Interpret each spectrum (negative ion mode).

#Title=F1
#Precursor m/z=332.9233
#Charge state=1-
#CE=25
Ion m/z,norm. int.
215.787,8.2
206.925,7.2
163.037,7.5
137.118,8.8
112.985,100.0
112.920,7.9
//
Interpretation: Likely inorganic or metal-containing ion. Confidence 0.65. Eluted at 1072 s.

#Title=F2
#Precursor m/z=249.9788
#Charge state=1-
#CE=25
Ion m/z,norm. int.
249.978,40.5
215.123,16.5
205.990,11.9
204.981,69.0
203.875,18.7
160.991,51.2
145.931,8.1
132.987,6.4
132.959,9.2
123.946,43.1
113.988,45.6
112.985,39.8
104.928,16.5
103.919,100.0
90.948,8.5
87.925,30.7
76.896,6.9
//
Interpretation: Likely inorganic or metal-containing ion. Confidence 0.80. Eluted at 1072 s.

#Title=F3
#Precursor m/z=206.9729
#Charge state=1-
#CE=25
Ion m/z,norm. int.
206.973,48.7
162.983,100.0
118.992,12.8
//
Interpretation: Likely inorganic or metal-containing ion. This scan alone may not settle the call. Confidence 0.78. Eluted at 1068 s.

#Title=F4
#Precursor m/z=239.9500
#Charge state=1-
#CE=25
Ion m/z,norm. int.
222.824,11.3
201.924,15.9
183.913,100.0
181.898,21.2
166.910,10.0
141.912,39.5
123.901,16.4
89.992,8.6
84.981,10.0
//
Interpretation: Likely inorganic or metal-containing ion. Confidence 0.80. Eluted at 1067 s.

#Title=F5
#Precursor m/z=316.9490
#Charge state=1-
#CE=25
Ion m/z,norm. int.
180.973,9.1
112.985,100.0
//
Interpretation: Probably not a sample metabolite as such: salt cluster ion, C5HO6F6Na2-. Confidence 0.95. Eluted at 1068 s.

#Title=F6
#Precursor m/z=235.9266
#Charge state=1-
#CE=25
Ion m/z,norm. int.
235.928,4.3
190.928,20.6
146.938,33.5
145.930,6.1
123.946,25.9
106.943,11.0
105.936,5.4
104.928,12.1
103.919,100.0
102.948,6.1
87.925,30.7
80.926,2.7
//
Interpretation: Likely inorganic or metal-containing ion. Confidence 0.80. Eluted at 1071 s.

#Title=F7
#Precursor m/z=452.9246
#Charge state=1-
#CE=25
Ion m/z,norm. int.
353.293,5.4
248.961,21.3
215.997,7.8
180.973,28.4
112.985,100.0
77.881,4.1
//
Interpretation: Likely inorganic or metal-containing ion. Confidence 0.80. Eluted at 1071 s.

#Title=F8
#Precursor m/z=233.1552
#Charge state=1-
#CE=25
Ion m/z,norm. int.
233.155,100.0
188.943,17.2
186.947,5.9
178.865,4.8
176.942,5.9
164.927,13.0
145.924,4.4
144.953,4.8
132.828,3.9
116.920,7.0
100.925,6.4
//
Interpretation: Likely inorganic or metal-containing ion. Confidence 0.80. The spectrum may be mixed. Eluted at 1073 s.

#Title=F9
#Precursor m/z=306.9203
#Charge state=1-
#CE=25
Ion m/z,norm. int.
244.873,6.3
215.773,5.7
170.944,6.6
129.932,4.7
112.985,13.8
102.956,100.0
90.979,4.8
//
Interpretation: Likely inorganic or metal-containing ion. Confidence 0.80. Eluted at 1069 s.

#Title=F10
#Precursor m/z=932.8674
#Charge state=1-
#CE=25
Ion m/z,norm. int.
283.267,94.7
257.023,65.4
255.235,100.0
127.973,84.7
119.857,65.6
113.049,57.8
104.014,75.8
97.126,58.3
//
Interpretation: Best ion formula, uncertain: C59H114NO6-. This scan alone may not settle the call. Some main peaks are unassigned, so the spectrum may be mixed. The spectrum may be mixed. Eluted at 1072 s.

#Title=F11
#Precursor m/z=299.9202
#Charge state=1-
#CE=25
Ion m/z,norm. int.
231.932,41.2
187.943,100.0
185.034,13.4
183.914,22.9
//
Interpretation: Likely inorganic or metal-containing ion. Confidence 0.80. Eluted at 1067 s.

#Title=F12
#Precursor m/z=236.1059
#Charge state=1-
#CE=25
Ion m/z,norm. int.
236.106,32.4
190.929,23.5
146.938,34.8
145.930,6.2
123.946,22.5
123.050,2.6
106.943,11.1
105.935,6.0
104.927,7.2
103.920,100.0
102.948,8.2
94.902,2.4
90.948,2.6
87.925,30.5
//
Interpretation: Likely inorganic or metal-containing ion. Confidence 0.80. The spectrum may be mixed. Eluted at 1073 s.

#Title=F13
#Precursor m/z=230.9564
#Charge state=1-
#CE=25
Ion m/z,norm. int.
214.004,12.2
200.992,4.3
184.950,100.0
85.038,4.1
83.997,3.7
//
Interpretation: Likely inorganic or metal-containing ion. This scan alone may not settle the call. Confidence 0.78. Eluted at 1067 s.

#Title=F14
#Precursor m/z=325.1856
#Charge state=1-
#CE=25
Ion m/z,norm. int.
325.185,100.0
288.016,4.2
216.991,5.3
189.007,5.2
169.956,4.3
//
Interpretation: Best ion formula, uncertain: C18H29O3S-. Eluted at 1069 s.

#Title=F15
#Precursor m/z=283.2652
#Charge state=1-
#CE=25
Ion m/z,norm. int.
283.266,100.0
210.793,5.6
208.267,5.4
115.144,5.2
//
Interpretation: The ion is C18H35O2-. May be an in-source fragment. Eluted at 1070 s.

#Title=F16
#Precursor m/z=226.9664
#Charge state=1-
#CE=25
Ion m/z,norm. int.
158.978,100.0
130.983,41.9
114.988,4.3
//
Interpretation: Likely inorganic or metal-containing ion. Confidence 0.80. Eluted at 1070 s.

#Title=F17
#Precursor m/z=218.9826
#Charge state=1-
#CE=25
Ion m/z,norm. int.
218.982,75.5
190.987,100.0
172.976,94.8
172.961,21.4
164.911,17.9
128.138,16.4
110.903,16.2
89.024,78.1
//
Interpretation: Likely inorganic or metal-containing ion. Confidence 0.80. Eluted at 1073 s.

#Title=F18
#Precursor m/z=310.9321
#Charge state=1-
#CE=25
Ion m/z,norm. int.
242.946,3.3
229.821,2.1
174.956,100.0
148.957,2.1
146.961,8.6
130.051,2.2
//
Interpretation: Likely inorganic or metal-containing ion. Confidence 0.80. Eluted at 1071 s.

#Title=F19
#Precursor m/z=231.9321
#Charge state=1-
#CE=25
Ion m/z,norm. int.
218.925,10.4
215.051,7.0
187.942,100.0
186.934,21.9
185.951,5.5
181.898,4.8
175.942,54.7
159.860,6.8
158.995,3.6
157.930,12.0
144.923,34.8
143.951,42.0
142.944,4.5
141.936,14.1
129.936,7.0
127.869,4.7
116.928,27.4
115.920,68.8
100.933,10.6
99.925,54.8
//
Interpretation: Likely inorganic or metal-containing ion. Confidence 0.80. Eluted at 1073 s.

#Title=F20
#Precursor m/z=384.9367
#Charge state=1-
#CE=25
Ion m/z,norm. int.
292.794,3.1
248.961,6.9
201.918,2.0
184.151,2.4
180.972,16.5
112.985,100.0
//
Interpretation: Probably not a sample metabolite as such: salt cluster ion, C6O6F9Na2-. Confidence 0.96. Eluted at 1073 s.

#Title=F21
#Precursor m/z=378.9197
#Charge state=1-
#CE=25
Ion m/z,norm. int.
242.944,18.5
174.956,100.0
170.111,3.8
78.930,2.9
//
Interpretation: Likely inorganic or metal-containing ion. This scan alone may not settle the call. Confidence 0.78. Eluted at 1072 s.

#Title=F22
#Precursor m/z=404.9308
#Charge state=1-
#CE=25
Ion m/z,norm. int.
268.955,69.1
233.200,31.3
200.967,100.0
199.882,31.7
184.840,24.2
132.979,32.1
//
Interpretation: Likely inorganic or metal-containing ion. Confidence 0.80. Eluted at 1071 s.

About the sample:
Source: Homo sapiens
Mass spectrometer: ABI Sciex 6600 TripleTOF
Preparation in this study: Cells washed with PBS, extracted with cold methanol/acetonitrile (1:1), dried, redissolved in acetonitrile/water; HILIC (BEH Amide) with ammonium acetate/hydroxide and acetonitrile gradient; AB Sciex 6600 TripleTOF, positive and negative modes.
Material: Cultured cells
Strain: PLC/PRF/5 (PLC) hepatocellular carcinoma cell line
Genotype: wild type
Run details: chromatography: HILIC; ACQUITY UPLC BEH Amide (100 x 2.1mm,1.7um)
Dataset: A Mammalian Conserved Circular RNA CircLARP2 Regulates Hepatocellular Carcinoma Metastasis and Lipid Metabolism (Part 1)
